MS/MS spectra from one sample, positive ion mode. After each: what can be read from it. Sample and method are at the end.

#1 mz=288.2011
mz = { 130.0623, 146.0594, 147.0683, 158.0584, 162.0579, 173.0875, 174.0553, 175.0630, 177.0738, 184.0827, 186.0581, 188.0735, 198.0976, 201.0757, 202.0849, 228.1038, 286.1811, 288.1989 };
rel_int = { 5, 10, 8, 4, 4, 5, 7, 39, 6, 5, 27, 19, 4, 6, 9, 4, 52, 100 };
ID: Probably not a sample metabolite as such: calcium adduct ion, CaC17H30N+. Confidence 0.56. Eluted at 5.8 min.

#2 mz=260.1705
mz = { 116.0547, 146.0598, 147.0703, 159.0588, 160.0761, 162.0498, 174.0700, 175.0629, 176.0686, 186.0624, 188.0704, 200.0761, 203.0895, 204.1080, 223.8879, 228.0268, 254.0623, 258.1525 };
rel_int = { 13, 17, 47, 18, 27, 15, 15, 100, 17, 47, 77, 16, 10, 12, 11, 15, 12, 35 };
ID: Probably not a sample metabolite as such: calcium adduct ion, CaC15H26N+. A better scan would help confirm this. Confidence 0.66. Eluted at 7.0 min.

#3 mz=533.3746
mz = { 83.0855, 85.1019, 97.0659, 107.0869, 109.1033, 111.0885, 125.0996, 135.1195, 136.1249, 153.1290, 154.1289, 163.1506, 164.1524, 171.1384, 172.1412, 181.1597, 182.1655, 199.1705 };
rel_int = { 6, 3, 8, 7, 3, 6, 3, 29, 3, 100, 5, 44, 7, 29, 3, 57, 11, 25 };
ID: Ion C28H53O9+, likely [M+H]+ of C28H52O9; structure open. Confidence 0.98. Eluted at 5.8 min.
Structure candidates for C28H52O9 [M+H]+, most likely first: CCCCCCCCCC(CC(=O)O)OC(=O)CC(CCCCCCC)OC1OC(C)C(O)C(O)C1O (0.30); CCCCCCCCCC(CC(=O)OC(CCCCCCC)CC(=O)O)OC1OC(C)C(O)C(O)C1O (0.25); other (0.45)
Fragment ions: 83.0855: C6H11+; 97.0659: C6H9O+; 107.0869: C8H11+; 153.1290: C10H17O+; 171.1384: C10H19O2+; 181.1597: C12H21O+; 199.1705: C12H23O2+

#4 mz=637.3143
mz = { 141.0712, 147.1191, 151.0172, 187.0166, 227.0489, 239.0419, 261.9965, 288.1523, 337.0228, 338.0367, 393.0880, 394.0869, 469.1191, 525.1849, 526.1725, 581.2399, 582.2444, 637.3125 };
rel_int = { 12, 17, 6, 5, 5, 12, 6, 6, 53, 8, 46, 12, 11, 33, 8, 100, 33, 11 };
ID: Best ion formula, uncertain: C33H51O8P2+. Confidence 0.58. Eluted at 6.2 min.
Structure candidates for C33H50O8P2 [M+H]+, most likely first: CC(C)(C)c1ccc(OP2(=O)OCC3(CO2)COP(=O)(Oc2ccc(C(C)(C)C)cc2C(C)(C)C)OC3)c(C(C)(C)C)c1 (0.47); other (0.53)
Fragment ions: 141.0712: C11H9+; 239.0419: C4H17O7P2+; 393.0880: C15H23O8P2+; 469.1191: C21H27O8P2+; 525.1849: C25H35O8P2+; 581.2399: C29H43O8P2+ (loss of C4H8); 637.3125: C33H51O8P2+ (precursor)

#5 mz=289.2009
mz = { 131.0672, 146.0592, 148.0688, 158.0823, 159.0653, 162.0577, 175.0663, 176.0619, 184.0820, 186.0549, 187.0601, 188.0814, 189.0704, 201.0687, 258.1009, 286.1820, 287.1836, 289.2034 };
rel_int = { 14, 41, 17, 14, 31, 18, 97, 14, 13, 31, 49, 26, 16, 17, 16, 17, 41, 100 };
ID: Best ion formula, uncertain: C18H26NO2+. What was isolated is the M+1 isotope of that ion. Eluted at 6.5 min.

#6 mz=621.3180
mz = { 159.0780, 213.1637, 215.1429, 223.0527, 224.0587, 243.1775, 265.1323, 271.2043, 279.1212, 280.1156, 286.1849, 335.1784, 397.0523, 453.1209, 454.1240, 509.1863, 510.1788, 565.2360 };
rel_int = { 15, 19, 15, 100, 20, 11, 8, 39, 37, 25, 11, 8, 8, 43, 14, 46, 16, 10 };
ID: Ion C33H51O7P2+, likely [M+H]+ of C33H50O7P2; structure open. A better scan would help confirm this. Confidence 0.79. Eluted at 7.0 min.
Structure candidates for C33H50O7P2 [M+H]+, most likely first: CC(C)(C)c1ccc(OP2OCC3(CO2)COP(=O)(Oc2ccc(C(C)(C)C)cc2C(C)(C)C)OC3)c(C(C)(C)C)c1 (0.10); other (0.90)
Fragment ions: 213.1637: C16H21+; 215.1429: C15H19O+; 271.2043: C19H27O+; 453.1209: C21H27O7P2+; 509.1863: C25H35O7P2+

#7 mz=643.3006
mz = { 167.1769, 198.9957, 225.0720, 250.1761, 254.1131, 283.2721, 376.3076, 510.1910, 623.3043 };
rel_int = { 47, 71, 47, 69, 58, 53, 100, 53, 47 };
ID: Best ion formula, uncertain: C33H50NaO7P2+. This ion alone may not settle the call. Eluted at 6.9 min.

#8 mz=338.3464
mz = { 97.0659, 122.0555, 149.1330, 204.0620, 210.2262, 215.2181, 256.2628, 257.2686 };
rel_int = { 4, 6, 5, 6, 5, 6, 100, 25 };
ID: [M+H]+ of C22H43NO; a weak lead is N-cyclohexylhexadecanamide, CCCCCCCCCCCCCCCC(=O)NC1CCCCC1 or something close to it. A better scan would help confirm this. Confidence 0.52. Eluted at 6.9 min.
Structure candidates for C22H43NO [M+H]+, most likely first: N-cyclohexylhexadecanamide, CCCCCCCCCCCCCCCC(=O)NC1CCCCC1 (0.52); other (0.48)
Fragment ions: 97.0659: C6H9O+; 149.1330: C11H17+; 256.2628: C16H34NO+ (loss of C6H10)

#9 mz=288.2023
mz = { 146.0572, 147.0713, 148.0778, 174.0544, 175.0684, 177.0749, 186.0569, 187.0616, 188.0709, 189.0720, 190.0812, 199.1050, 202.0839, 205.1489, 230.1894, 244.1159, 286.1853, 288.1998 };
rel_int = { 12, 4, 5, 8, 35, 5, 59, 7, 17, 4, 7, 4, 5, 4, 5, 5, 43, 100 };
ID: Probably not a sample metabolite as such: calcium adduct ion, CaC17H30N+. Confidence 0.56. Eluted at 7.8 min.

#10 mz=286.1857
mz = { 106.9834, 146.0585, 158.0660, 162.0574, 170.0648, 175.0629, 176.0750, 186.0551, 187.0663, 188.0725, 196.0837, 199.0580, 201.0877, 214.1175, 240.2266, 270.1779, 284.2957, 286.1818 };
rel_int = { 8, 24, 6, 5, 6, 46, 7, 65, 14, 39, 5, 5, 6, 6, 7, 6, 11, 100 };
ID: Probably not a sample metabolite as such: calcium adduct ion, CaC15H29NNa+. Confidence 0.79. Eluted at 7.6 min.

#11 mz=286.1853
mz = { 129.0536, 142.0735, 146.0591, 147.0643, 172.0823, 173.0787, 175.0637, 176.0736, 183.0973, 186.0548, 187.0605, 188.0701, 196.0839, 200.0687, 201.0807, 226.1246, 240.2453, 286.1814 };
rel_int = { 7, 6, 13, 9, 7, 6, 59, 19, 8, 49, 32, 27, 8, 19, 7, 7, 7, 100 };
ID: Probably not a sample metabolite as such: calcium adduct ion, CaC15H29NNa+. A better scan would help confirm this. Confidence 0.77. Eluted at 5.9 min.

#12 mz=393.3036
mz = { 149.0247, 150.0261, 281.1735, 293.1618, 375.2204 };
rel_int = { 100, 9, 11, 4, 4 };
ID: Ion C22H42NaO4+, likely [M+Na]+ of C22H42O4; structure open. Eluted at 7.0 min.

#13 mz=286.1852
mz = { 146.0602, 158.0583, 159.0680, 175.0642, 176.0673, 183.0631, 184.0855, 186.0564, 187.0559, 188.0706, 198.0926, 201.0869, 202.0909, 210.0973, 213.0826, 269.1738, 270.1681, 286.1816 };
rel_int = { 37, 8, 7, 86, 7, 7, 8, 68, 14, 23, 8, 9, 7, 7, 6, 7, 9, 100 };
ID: Probably not a sample metabolite as such: calcium adduct ion, CaC15H29NNa+. Confidence 0.79. Eluted at 6.8 min.

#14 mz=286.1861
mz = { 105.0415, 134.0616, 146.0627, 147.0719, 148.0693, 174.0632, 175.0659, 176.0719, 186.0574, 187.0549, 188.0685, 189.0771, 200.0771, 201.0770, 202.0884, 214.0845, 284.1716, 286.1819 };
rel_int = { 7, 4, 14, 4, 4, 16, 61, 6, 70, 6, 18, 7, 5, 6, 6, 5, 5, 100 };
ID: Probably not a sample metabolite as such: calcium adduct ion, CaC17H28N+. A better scan would help confirm this. Confidence 0.56. Eluted at 7.1 min.

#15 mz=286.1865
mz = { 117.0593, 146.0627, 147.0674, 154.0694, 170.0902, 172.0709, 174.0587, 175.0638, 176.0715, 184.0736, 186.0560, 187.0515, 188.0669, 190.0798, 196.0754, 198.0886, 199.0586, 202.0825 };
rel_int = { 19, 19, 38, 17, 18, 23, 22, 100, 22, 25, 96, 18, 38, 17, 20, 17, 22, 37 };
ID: Probably not a sample metabolite as such: calcium adduct ion, CaC17H28N+. A better scan would help confirm this. Confidence 0.65. Eluted at 8.4 min.

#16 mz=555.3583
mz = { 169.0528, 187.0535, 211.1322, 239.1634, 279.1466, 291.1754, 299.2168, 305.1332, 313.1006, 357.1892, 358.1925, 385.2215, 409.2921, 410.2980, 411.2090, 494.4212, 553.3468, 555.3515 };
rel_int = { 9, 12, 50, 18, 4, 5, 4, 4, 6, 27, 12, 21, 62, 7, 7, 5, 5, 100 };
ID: [M+Na]+ of C28H52O9; a weak lead is CCCCCCCCCC(CC(=O)O)OC(=O)CC(CCCCCCC)OC1OC(C)C(O)C(O)C1O or something close to it. Likely class: Fatty Acyls. Confidence 0.51. Eluted at 5.7 min.
Structure candidates for C28H52O9 [M+Na]+, most likely first: CCCCCCCCCC(CC(=O)O)OC(=O)CC(CCCCCCC)OC1OC(C)C(O)C(O)C1O (0.41); CCCCCCCCCC(CC(=O)OC(CCCCCCC)CC(=O)O)OC1OC(C)C(O)C(O)C1O (0.14); other (0.45)
Fragment ions: 279.1466: C12H23O7+; 291.1754: C21H23O+; 299.2168: C15H32NaO4+; 409.2921: C22H42NaO5+

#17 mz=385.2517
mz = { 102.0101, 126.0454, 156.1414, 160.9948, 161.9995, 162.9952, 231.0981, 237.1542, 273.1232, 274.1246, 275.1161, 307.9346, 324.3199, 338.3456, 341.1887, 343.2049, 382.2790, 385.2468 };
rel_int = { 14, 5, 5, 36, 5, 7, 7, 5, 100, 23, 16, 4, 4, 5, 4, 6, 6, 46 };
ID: Best ion formula, uncertain: C19H37N4S2+. Confidence 0.73. Eluted at 7.1 min.
Structure candidates for C19H36N4S2 [M+H]+, most likely first: 6-(dioctylamino)-1H-1,3,5-triazine-2,4-dithione, CCCCCCCCN(CCCCCCCC)c1nc(=S)[nH]c(=S)[nH]1 (0.10); 6-[bis(2-ethylhexyl)amino]-1H-1,3,5-triazine-2,4-dithione, CCCCC(CC)CN(CC(CC)CCCC)c1nc(=S)[nH]c(=S)[nH]1 (0.06); other (0.84)
Fragment ions: 231.0981: C10H19N2S2+; 273.1232: C11H21N4S2+; 385.2468: C19H37N4S2+ (precursor)

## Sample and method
Source: Pseudomonas aeruginosa
Instrument: microTOF LC
Sample: extract: ethyl acetate/methanol; genotype: transposon insertion mutant from library; strain: PA14
Project: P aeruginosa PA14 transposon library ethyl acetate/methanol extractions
Tags: proteomics
